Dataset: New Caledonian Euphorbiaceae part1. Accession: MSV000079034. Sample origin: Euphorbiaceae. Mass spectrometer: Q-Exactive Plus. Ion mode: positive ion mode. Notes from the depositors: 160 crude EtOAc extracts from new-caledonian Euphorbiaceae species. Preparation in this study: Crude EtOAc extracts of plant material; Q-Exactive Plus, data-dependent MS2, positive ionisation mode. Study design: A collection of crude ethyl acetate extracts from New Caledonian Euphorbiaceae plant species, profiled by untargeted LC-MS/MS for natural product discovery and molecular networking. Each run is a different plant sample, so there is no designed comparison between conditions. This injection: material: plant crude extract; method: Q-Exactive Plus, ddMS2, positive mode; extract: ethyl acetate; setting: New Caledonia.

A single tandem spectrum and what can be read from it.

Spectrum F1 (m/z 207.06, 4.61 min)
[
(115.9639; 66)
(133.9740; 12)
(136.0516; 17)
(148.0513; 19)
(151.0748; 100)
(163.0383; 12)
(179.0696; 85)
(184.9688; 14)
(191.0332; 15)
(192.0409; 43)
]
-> Not annotated.
